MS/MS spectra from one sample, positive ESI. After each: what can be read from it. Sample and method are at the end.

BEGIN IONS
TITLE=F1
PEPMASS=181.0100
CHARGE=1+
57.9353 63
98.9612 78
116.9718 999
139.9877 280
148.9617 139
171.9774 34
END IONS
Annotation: Reads as inorganic or metal-containing ion. RT = 5.3 min

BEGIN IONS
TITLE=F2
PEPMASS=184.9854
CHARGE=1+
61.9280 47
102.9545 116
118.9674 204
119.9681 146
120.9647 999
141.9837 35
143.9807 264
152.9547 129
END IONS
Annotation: Reads as inorganic or metal-containing ion. RT = 5.4 min

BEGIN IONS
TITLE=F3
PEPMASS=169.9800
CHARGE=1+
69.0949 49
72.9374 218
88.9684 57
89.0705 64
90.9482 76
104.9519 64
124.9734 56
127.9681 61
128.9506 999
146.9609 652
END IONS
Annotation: Reads as inorganic or metal-containing ion. RT = 5.6 min

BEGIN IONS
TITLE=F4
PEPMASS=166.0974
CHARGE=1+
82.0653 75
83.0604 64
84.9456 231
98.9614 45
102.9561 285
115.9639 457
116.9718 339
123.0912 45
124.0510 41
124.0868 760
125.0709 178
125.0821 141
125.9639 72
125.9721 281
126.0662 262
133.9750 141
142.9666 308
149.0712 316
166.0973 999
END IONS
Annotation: Ion formula C8H12N3O+; adduct and structure open. RT = 5.7 min

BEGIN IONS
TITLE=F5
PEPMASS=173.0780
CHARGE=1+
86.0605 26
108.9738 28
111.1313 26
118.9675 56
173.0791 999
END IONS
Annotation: Reads as inorganic or metal-containing ion. This scan alone may not settle the call. RT = 5.7 min

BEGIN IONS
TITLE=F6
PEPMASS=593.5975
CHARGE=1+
299.1425 41
309.3254 251 C20H41N2+
310.3101 999 C20H40NO+
311.3128 64
327.3376 263 C20H43N2O+
END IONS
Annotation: Tentatively CCCCCCCCCCCCCCCCCC(=O)NCCNC(=O)CCCCCCCCCCCCCCCCC or a related isomer (C38H76N2O2, [M+H]+). RT = 5.7 min.
Candidates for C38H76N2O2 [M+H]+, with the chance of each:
  CCCCCCCCCCCCCCCCCC(=O)NCCNC(=O)CCCCCCCCCCCCCCCCC: 49%
  not listed: 51%

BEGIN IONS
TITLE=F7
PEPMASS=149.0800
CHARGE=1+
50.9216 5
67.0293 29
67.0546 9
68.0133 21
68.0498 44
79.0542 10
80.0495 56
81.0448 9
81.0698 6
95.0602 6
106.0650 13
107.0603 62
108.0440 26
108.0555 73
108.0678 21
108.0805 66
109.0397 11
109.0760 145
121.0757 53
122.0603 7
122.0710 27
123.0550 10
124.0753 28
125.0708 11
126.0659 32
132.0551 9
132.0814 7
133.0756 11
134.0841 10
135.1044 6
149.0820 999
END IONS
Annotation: Formula: undetermined. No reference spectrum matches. RT = 5.7 min

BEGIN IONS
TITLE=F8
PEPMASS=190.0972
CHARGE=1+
83.0604 72 C4H7N2+
107.0603 399 C6H7N2+ (loss of C4H5NO)
108.0438 19 C6H6NO+ (loss of C4H6N2)
108.0550 86 C5H6N3+ (loss of C5H6O)
108.0631 44
109.0391 28 C5H5N2O+ (loss of C5H7N)
110.0708 15
121.0750 42 C7H9N2+ (loss of C3H3NO)
122.0705 15
125.0701 42 C6H9N2O+ (loss of C4H3N)
135.0908 14
147.0905 36
148.0867 330 C8H10N3+ (loss of C2H2O)
148.1110 49
149.0228 19
149.0699 104 C8H9N2O+ (loss of C2H3N)
149.0813 151
149.1067 46
150.0540 14
150.0651 31
162.0655 13
162.1015 50
163.0851 14
163.0975 19
163.1222 12
172.0869 79 C10H10N3+ (loss of H2O)
173.0824 113
190.0960 999 C10H12N3O+ precursor
END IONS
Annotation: Likely formula C10H11N3O ([M+H]+, ion C10H12N3O+). RT = 5.7 min.
Candidates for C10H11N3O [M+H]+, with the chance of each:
  Cc1cc(C)n2c(=O)cc(C)nc2n1 (in silico): 10%
  not listed: 90%

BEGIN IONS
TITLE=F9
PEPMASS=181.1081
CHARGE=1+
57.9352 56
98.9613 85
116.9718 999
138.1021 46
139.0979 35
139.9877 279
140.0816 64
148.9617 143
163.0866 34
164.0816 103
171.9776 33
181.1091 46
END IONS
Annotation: Ion formula probably C8H13N4O+. This ion alone may not settle the call. Some main peaks are unassigned, so the spectrum may be mixed. RT = 5.7 min

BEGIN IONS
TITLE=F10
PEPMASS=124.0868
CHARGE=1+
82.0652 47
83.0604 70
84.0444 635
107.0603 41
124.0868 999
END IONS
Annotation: Likely formula C6H9N3 ([M+H]+, ion C6H10N3+). RT = 5.8 min

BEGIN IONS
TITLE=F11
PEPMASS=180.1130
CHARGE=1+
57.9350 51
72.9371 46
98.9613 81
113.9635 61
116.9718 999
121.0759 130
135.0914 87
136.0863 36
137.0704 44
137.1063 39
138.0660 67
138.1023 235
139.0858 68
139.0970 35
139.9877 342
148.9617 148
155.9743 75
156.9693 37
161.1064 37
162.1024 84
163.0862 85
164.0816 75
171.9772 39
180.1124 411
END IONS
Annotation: Ion formula probably C9H14N3O+. This scan alone may not settle the call. Some main peaks are unassigned, so the spectrum may be mixed. RT = 5.8 min

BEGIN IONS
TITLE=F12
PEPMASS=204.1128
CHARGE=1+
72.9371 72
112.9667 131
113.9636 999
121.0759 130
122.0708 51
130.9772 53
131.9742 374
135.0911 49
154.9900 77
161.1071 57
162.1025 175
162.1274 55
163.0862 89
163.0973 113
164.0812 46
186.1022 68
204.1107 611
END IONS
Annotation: Losses from the precursor: C2H2O to 162.1025. Formula: undetermined. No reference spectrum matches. RT = 5.8 min

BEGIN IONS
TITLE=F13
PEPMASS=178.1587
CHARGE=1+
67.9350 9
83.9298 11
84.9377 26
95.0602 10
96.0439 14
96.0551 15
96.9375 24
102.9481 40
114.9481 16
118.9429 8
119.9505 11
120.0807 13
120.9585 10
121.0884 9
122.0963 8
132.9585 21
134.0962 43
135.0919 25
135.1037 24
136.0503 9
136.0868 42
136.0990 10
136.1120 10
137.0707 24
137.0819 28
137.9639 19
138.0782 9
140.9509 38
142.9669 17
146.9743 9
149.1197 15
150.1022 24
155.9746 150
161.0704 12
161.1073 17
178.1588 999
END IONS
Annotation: Ion formula C12H20N+; adduct and structure open. This scan alone may not settle the call. RT = 5.8 min

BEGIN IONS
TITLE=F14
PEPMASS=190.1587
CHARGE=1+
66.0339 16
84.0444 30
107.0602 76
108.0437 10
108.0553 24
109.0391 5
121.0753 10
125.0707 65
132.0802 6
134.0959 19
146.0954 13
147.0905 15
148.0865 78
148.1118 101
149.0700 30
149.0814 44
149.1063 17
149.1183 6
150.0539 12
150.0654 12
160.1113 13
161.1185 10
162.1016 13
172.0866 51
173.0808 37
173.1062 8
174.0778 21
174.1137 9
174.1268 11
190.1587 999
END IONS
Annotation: Ion formula C13H20N+; adduct and structure open. May be an in-source fragment. RT = 5.8 min

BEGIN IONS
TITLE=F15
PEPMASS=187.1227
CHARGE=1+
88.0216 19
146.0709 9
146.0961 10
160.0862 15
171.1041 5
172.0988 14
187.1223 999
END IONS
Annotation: Ion formula probably C12H15N2+. This ion alone may not settle the call. RT = 5.8 min

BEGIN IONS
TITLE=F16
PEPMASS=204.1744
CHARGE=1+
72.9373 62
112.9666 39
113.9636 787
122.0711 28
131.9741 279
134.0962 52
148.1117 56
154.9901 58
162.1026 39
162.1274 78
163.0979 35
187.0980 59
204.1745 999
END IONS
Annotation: Ion formula probably C14H22N+. This scan alone may not settle the call. RT = 5.8 min

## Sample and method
Acquired on: Q Exactive
Method: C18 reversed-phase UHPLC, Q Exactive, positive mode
Run type: blank
Dataset: SEED - Rat Cecum
